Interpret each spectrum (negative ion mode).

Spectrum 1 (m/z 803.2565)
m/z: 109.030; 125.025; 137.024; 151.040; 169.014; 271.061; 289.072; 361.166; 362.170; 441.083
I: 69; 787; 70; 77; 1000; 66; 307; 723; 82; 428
ann: C6H5O2-; C6H5O3-; C7H5O3-; C8H7O3-; C7H5O5-; C15H11O5-; C15H13O6-; C20H25O6-; -; C22H17O10-
ID: Ion formula probably C42H43O16-. Confidence 0.86. CE 27.5.

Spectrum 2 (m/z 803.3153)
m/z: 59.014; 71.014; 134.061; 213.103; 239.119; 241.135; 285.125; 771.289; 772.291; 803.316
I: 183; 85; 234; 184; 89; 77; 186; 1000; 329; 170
ann: C2H3O2-; C3H3O2-; C8H8NO-; C13H13N2O-; C15H15N2O-; C15H17N2O-; C16H17N2O3-; C40H43N4O12- loss of CH4O; -; precursor
ID: Tentatively Ep-PxB-5, C=CC1=C(C)C(=Cc2[nH]c(C3c4[nH]c(Cc5[nH]c(C=O)c(C)c5CCOC5OC(CO)C(O)C(O)C5O)c(C)c4C(=O)C3C(=O)OC)c(CCC(=O)O)c2C)NC1=O or a related isomer (C41H48N4O13, [M-H]-). Likely class: Tetrapyrroles and derivatives. Confidence 0.51. CE 27.5.
Structure candidates for C41H48N4O13 [M-H]-, most likely first: Ep-PxB-5, C=CC1=C(C)C(=Cc2[nH]c(C3c4[nH]c(Cc5[nH]c(C=O)c(C)c5CCOC5OC(CO)C(O)C(O)C5O)c(C)c4C(=O)C3C(=O)OC)c(CCC(=O)O)c2C)NC1=O 0.51; other 0.49

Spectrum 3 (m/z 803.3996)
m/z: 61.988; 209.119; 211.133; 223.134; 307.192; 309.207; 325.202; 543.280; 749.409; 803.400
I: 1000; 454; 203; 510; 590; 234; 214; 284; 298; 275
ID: Unassigned. CE 27.5.

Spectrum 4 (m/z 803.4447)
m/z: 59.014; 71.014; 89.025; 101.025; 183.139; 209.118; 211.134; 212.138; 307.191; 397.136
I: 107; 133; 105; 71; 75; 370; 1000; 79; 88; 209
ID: Fragments with one fitting formula: 101.025 C4H5O3-, 89.025 C3H5O3-, 71.014 C3H3O2-, 59.014 C2H3O2-. CE 27.5.

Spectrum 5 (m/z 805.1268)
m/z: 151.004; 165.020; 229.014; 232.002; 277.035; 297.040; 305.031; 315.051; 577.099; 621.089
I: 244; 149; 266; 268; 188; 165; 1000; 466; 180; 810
ann: -; C8H5O4-; -; -; C13H9O7-; C16H9O6-; C14H9O8-; C16H11O7-; C29H21O13-; C30H21O15-
ID: Ion C38H29O20-, likely [M-H]- of C38H30O20; structure open. Confidence 0.84. CE 27.5.

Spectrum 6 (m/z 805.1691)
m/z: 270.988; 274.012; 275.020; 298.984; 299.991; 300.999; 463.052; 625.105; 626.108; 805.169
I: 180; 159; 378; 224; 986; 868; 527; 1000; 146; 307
ann: -; -; C13H7O7-; -; -; -; C20H15O13-; C26H25O18-; -; precursor
ID: Ion formula probably C32H37O24-. Confidence 0.65. CE 27.5.

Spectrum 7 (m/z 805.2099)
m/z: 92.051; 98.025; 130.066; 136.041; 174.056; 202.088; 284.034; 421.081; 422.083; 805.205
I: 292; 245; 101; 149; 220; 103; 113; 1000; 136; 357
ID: Fragments with one fitting formula: 130.066 C9H8N-, 98.025 C4H4NO2-, 92.051 C6H6N-. CE 27.5.

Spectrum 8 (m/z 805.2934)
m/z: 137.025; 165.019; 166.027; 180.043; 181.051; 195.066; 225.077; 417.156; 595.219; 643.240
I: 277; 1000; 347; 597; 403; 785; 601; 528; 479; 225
ann: C7H5O3-; C8H5O4-; C8H6O4-•; C9H8O4-•; C9H9O4-; C10H11O4-; C11H13O5-; C22H25O8-; C32H35O11-; C33H39O13-
ID: Tentatively COc1cc(C(O)C(CO)Oc2c(OC)cc(C3OCC4C(c5cc(OC)c(OC6OC(CO)C(O)C(O)C6O)c(OC)c5)OCC34)cc2OC)cc(OC)c1O or a related isomer (C39H50O18, [M-H]-). Likely class: Lignan glycosides. Confidence 0.52. CE 27.5.

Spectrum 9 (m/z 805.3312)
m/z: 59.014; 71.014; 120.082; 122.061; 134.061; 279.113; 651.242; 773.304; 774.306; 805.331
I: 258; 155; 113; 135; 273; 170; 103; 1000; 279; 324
ann: C2H3O2-; C3H3O2-; C8H10N-; C7H8NO-; C8H8NO-; C17H15N2O2-; C33H37N3O11-•; C40H45N4O12- loss of CH4O; -; precursor
ID: Tentatively C=CC1=C(C)C(Cc2[nH]c(C3c4[nH]c(Cc5[nH]c(C=O)c(C)c5CCOC5OC(CO)C(O)C(O)C5O)c(C)c4C(=O)C3C(=O)OC)c(CCC(=O)O)c2C)NC1=O or a related isomer (C41H50N4O13, [M-H]-). Confidence 0.62. CE 27.5.
Structure candidates for C41H50N4O13 [M-H]-, most likely first: C=CC1=C(C)C(Cc2[nH]c(C3c4[nH]c(Cc5[nH]c(C=O)c(C)c5CCOC5OC(CO)C(O)C(O)C5O)c(C)c4C(=O)C3C(=O)OC)c(CCC(=O)O)c2C)NC1=O 0.62; other 0.38

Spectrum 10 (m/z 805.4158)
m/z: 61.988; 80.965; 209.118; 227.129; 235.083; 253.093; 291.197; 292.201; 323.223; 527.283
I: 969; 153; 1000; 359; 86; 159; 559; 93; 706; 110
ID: Unassigned. CE 27.5.

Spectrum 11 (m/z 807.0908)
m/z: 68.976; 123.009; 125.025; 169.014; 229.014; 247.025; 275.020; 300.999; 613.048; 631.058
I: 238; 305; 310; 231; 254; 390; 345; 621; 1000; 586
ann: -; -; C6H5O3-; C7H5O5-; -; C12H7O6-; C13H7O7-; -; C27H17O17-; C27H19O18-
ID: Ion C33H27O24-, likely [M-H]- of C33H28O24; structure open. Likely class: Tannins. Confidence 0.84. CE 27.5.

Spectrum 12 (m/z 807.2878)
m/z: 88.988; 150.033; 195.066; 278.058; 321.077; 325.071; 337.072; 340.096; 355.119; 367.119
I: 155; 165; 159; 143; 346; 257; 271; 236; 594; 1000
ann: C2HO4-; C8H6O3-•; C10H11O4-; C17H10O4-•; C19H13O5-; C18H13O6-; C19H13O6-; C19H16O6-•; C20H19O6-; C21H19O6-
ID: Ion formula probably C42H47O16-. Confidence 0.85. CE 27.5.

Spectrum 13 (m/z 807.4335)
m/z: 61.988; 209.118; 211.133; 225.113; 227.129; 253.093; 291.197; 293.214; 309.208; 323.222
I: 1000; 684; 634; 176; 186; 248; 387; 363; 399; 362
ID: Unknown. CE 27.5.

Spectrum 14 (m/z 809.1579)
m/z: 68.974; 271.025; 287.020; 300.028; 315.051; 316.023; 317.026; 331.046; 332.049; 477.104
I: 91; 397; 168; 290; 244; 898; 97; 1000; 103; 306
ann: -; -; -; C15H8O7-•; C16H11O7-; C15H8O8-•; -; C16H11O8-; -; C22H21O12-
ID: Ion formula probably C38H33O20-. Confidence 0.61. CE 27.5.

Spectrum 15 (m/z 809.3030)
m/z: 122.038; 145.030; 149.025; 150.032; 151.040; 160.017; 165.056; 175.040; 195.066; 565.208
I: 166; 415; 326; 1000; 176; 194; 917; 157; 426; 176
ann: C7H6O2-•; C9H5O2-; C8H5O3-; C8H6O3-•; C8H7O3-; -; C9H9O3-; C10H7O3-; C10H11O4-; C31H33O10-
ID: Tentatively COc1cc(C(O)C(CO)Oc2c(OC)cc(C3OCC4C(c5cc(OC)c(OC(CO)C(O)c6ccc(O)c(OC)c6)c(OC)c5)OCC34)cc2OC)ccc1O or a related isomer (C42H50O16, [M-H]-). Confidence 0.52. CE 27.5.
Structure candidates for C42H50O16 [M-H]-, most likely first: COc1cc(C(O)C(CO)Oc2c(OC)cc(C3OCC4C(c5cc(OC)c(OC(CO)C(O)c6ccc(O)c(OC)c6)c(OC)c5)OCC34)cc2OC)ccc1O 0.17; COc1cc(C(O)C(CO)Oc2ccc(C(O)C(CO)Oc3c(OC)cc(C4OCC5C(c6cc(OC)c(O)c(OC)c6)OCC45)cc3OC)cc2OC)ccc1O 0.08; COc1cc(C(O)C(CO)Oc2c(OC)cc(C3OCC4C(c5cc(OC)c(OC(CO)C(O)c6cccc(O)c6OC)c(OC)c5)OCC34)cc2OC)ccc1O 0.03; other 0.72

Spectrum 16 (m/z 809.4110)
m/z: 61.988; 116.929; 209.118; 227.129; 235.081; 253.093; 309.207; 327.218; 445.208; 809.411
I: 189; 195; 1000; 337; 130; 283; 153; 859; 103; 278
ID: Unknown. CE 27.5.

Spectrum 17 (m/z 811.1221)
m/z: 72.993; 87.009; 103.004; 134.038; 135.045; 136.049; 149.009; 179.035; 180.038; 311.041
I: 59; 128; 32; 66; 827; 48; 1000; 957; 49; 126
ann: C2HO3-; C3H3O3-; -; -; C8H7O2-; -; C4H5O6-; C9H7O4-; -; C13H11O9-
ID: Ion formula probably C33H31O24-. Confidence 0.57. CE 27.5.

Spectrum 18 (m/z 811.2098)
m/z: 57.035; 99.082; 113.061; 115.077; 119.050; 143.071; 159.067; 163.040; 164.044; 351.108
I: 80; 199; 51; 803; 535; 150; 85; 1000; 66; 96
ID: Fragments with one fitting formula: 159.067 C7H11O4-, 143.071 C7H11O3-, 115.077 C6H11O2-, 113.061 C6H9O2-, 99.082 C6H11O-, 57.035 C3H5O-. CE 27.5.

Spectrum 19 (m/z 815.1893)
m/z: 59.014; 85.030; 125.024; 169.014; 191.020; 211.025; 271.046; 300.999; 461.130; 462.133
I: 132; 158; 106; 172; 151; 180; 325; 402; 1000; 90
ann: C2H3O2-; C4H5O2-; C6H5O3-; C7H5O5-; C6H7O7-; C9H7O6-; C11H11O8-; -; C19H25O13-; -
ID: Ion formula probably C34H39O23-. Confidence 0.82. CE 27.5.

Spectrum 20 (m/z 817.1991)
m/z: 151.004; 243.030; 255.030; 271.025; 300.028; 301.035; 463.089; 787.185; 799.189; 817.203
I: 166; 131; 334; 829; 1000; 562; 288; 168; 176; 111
ann: -; C13H7O5-; -; -; C15H8O7-•; C15H9O7-; C21H19O12-; -; C41H35O17- loss of H2O; precursor
ID: Ion formula probably C41H37O18-. Confidence 0.59. CE 27.5.

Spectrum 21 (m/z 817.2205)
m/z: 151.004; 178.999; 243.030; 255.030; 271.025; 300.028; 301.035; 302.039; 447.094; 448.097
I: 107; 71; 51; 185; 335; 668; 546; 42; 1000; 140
ann: -; -; C13H7O5-; -; -; C15H8O7-•; C15H9O7-; -; C21H19O11-; -
ID: Ion C38H41O20-, likely [M+CH3COO]- of C36H38O18; structure open. Confidence 0.74. CE 27.5.

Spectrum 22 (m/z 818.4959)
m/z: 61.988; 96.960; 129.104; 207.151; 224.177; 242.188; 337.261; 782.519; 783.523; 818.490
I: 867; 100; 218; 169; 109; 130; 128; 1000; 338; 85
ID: Precursor loses HCl to 782.519. Fragments with one fitting formula: 129.104 C6H13N2O-. CE 27.5.

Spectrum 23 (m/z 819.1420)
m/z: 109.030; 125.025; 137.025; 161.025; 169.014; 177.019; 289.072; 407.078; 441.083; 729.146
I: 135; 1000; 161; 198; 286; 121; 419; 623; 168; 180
ann: C6H5O2-; C6H5O3-; C7H5O3-; C9H5O3-; C7H5O5-; C9H5O4-; C15H13O6-; C22H15O8-; C22H17O10-; C37H29O16- loss of C2H2O4
ID: Ion formula probably C39H31O20-. Confidence 0.59. CE 27.5.

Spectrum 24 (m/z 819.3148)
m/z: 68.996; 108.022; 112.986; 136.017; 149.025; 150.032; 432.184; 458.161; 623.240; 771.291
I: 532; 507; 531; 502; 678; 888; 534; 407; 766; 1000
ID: Unknown. CE 27.5.

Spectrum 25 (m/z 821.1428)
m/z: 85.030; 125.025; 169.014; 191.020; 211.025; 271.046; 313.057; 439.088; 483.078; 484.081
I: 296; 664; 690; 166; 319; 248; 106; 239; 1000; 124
ann: C4H5O2-; C6H5O3-; C7H5O5-; C6H7O7-; C9H7O6-; C11H11O8-; C13H13O9-; C19H19O12-; C20H19O14-; -
ID: Ion formula probably C35H33O23-. Confidence 0.83. CE 27.5.

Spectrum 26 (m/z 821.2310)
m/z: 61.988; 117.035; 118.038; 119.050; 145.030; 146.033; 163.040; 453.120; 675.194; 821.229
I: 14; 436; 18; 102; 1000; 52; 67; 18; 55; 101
ann: -; C8H5O-; -; C8H7O-; C9H5O2-; -; C9H7O3-; -; C32H35O16-; precursor
ID: Ion C41H41O18-, likely [M-H]- of C41H42O18; structure open. Confidence 0.80. CE 27.5.
Structure candidates for C41H42O18 [M-H]-, most likely first: CC(=O)OC1C(OC2(COC(=O)C=Cc3ccc(O)cc3)OC(COC(=O)C=Cc3ccc(O)cc3)C(O)C2OC(=O)C=Cc2ccc(O)cc2)OC(CO)C(O)C1O 0.14; other 0.86

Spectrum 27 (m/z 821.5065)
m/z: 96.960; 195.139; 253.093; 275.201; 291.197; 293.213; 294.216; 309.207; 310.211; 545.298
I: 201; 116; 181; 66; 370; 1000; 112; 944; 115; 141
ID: Unknown. CE 27.5.

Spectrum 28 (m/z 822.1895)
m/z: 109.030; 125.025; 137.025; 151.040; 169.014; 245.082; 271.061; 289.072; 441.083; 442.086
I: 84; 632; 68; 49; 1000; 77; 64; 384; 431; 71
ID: Fragments with one fitting formula: 125.025 C6H5O3-, 109.030 C6H5O2-. CE 27.5.

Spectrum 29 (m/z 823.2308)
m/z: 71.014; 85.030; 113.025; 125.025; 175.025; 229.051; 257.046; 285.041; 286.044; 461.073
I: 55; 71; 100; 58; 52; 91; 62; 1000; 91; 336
ann: C3H3O2-; C4H5O2-; C5H5O3-; C6H5O3-; C6H7O6-; C13H9O4-; C14H9O5-; C15H9O6-; -; C21H17O12-
ID: Ion formula probably C37H43O21-. Confidence 0.88. CE 27.5.

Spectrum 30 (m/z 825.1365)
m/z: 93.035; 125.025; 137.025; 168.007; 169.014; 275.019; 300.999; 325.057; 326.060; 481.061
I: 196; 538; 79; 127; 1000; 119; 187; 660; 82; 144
ann: C6H5O-; C6H5O3-; C7H5O3-; C7H4O5-•; C7H5O5-; C13H7O7-; -; C14H13O9-; -; -
ID: Ion formula probably C34H33O24-. Confidence 0.86. CE 27.5.

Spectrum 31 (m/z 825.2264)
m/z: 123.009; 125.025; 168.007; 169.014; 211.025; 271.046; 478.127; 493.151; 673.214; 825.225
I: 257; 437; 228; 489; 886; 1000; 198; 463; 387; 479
ann: -; C6H5O3-; C7H4O5-•; C7H5O5-; C9H7O6-; C11H11O8-; C26H22O9-•; C27H25O9-; C33H37O15-; precursor
ID: Ion C40H41O19-, likely [M-H]- of C40H42O19; structure open. Confidence 0.83. CE 27.5.

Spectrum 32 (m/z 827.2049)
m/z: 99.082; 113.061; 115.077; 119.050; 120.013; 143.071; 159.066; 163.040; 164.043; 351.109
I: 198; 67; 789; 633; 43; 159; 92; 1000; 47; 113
ann: C6H11O-; C6H9O2-; C6H11O2-; C8H7O-; -; C7H11O3-; C7H11O4-; C9H7O3-; -; C17H19O8-
ID: Ion formula probably C39H39O20-. Confidence 0.60. CE 27.5.

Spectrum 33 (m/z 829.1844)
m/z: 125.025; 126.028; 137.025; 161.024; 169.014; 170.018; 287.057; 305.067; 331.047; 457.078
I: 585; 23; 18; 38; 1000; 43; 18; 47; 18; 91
ann: C6H5O3-; -; -; -; C7H5O5-; -; -; C15H13O7-; -; C22H17O11-
ID: Ion formula probably C38H37O21-. Confidence 0.51. CE 27.5.

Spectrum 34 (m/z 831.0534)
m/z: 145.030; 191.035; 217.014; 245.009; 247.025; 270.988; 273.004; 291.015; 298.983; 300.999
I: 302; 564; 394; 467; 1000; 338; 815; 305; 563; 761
ann: C9H5O2-; C10H7O4-; -; -; C12H7O6-; -; -; C13H7O8-; -; -
ID: Tentatively O=C1OC2C(OC(=O)c3cc(O)c(O)c4c3C3C1=CC(=O)C(O)(O4)C3(O)O)C(O)OC1COC(=O)C3=CC(=O)C4(O)OC5(O)C(=O)C=C(C(=O)OC12)C1C3C4(O)OC15O or a related isomer (C34H24O25, [M-H]-). Confidence 0.51. CE 27.5.
Structure candidates for C34H24O25 [M-H]-, most likely first: O=C1OC2C(OC(=O)c3cc(O)c(O)c4c3C3C1=CC(=O)C(O)(O4)C3(O)O)C(O)OC1COC(=O)C3=CC(=O)C4(O)OC5(O)C(=O)C=C(C(=O)OC12)C1C3C4(O)OC15O 0.33; O=C1OCC2OC(O)C3OC(=O)c4c(O)c(O)c(O)c5c4C4C(=CC(=O)C(O)(O5)C4(O)O)C(=O)OC2C3OC(=O)c2cc(O)c(O)c3c2C2C1=CC(=O)C(O)(O3)C2(O)O (in silico) 0.03; other 0.64

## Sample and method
Source given for the study: Persicaria chinensis
Acquired on: Q Exactive
Data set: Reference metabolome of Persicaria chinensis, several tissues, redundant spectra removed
